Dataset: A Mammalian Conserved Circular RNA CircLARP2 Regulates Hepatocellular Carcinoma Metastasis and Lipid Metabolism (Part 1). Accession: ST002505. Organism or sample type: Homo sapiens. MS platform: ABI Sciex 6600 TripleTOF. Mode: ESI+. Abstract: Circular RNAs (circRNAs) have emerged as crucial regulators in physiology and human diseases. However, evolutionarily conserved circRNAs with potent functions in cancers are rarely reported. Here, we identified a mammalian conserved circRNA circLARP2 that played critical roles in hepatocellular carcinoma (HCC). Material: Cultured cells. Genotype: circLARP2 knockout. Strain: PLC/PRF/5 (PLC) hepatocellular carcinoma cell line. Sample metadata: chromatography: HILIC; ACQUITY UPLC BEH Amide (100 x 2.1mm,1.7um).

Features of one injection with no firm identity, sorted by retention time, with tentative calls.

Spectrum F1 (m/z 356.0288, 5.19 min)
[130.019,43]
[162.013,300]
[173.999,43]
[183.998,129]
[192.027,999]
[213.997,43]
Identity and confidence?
Unknown.

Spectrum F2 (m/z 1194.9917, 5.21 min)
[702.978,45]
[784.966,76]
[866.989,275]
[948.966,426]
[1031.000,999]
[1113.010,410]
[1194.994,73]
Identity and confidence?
Reads as salt cluster ion (C26H42O30Na14K+). This scan alone may not settle the call.

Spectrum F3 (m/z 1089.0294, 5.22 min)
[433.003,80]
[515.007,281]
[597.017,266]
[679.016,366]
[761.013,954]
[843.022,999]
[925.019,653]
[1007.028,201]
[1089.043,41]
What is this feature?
Reads as salt cluster ion (C26H39O26Na14+).

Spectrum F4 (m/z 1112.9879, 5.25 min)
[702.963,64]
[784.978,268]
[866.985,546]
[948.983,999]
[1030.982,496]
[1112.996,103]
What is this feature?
Reads as salt cluster ion (C24H39O28Na13K+).

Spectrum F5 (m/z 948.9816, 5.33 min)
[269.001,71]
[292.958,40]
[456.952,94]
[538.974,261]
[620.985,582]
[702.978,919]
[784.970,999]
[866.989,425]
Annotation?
Reads as salt cluster ion (C21H34O21ClNa11K+).

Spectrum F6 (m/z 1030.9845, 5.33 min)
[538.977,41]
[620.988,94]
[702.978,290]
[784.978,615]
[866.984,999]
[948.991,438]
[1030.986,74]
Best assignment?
Reads as salt cluster ion (C22H36O26Na12K+).

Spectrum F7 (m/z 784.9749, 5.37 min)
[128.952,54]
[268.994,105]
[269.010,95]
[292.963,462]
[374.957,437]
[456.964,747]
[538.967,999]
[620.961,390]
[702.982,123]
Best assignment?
Reads as salt cluster ion (C16H27O20Na9K+). This scan alone may not settle the call.

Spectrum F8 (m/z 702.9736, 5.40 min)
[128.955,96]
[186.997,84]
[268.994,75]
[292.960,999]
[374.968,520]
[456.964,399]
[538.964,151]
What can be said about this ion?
Reads as salt cluster ion (C12H20N2O19Na9+). This scan alone may not settle the call.

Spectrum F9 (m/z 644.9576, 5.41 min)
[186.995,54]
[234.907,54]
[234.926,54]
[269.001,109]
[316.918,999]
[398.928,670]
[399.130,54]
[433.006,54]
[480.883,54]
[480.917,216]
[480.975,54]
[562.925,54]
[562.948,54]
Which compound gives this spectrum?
Reads as inorganic or metal-containing ion.

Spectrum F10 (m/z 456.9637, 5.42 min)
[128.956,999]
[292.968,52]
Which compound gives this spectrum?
Reads as inorganic or metal-containing ion.

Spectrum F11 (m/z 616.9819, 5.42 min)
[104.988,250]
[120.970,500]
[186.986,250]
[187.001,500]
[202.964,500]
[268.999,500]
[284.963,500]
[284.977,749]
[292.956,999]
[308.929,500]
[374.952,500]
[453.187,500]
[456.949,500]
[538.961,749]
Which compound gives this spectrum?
Reads as inorganic or metal-containing ion.

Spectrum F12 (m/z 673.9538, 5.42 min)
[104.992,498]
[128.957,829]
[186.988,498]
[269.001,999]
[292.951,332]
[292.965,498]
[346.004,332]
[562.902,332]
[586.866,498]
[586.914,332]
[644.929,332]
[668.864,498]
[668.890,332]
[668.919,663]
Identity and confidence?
Reads as inorganic or metal-containing ion.

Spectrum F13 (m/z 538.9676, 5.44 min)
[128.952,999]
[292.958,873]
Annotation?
Reads as inorganic or metal-containing ion.

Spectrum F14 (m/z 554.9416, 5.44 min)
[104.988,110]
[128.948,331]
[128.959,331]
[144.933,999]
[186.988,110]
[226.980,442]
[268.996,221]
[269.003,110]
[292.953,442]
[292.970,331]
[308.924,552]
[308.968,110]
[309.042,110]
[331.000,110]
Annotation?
Reads as inorganic or metal-containing ion.

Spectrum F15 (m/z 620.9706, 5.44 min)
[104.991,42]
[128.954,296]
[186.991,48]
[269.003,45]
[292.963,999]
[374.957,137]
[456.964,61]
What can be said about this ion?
Reads as inorganic or metal-containing ion.

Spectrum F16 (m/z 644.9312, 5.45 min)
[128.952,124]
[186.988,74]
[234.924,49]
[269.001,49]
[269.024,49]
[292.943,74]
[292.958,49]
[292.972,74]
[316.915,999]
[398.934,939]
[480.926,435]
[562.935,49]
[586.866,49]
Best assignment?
Reads as inorganic or metal-containing ion.

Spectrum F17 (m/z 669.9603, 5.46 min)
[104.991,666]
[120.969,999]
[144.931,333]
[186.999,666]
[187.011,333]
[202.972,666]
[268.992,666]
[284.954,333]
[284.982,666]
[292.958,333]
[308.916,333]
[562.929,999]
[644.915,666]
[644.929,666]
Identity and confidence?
Reads as inorganic or metal-containing ion.

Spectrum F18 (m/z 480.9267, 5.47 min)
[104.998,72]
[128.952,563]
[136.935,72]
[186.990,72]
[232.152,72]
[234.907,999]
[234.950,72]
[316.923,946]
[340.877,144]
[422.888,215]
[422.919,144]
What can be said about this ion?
Reads as inorganic or metal-containing ion.

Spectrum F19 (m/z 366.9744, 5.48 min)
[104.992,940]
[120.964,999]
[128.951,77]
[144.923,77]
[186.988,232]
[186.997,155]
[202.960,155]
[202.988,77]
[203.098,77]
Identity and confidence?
Reads as salt cluster ion (C6H12O10PNa4+). This scan alone may not settle the call.

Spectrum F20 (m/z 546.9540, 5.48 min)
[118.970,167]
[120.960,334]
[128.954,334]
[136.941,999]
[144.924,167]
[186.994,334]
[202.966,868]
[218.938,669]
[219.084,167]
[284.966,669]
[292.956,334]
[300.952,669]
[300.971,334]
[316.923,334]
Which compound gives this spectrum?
Reads as inorganic or metal-containing ion.

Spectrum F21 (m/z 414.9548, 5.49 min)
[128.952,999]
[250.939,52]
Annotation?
Reads as inorganic or metal-containing ion. This scan alone may not settle the call.

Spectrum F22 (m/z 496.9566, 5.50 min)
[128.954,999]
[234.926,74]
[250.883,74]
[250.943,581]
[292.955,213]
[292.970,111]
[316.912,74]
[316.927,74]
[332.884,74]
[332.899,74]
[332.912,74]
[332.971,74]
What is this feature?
Reads as inorganic or metal-containing ion.

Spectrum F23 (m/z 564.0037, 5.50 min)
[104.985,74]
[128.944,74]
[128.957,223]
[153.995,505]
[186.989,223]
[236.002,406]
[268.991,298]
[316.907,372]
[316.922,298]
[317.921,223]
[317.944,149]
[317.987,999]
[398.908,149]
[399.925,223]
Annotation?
Reads as inorganic or metal-containing ion.

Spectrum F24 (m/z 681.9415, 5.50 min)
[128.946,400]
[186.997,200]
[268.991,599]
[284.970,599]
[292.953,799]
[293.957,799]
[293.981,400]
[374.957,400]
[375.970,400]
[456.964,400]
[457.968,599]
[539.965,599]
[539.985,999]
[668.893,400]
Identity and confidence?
Reads as inorganic or metal-containing ion.

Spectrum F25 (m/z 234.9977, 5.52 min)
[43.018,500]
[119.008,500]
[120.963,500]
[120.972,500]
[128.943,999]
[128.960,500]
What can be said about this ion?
Reads as inorganic or metal-containing ion.

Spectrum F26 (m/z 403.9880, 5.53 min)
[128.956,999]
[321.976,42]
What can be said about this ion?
Reads as inorganic or metal-containing ion.

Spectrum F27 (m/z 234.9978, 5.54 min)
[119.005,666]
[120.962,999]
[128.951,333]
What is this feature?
Reads as inorganic or metal-containing ion. This scan alone may not settle the call.

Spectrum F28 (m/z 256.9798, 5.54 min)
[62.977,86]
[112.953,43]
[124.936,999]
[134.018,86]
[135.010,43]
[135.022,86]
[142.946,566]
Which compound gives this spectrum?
Reads as inorganic or metal-containing ion.

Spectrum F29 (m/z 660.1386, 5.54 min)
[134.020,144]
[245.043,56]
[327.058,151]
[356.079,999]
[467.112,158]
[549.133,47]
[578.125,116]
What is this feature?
Ranked ion formulas (unconfirmed): C37H27NO9P+, score 0.25.
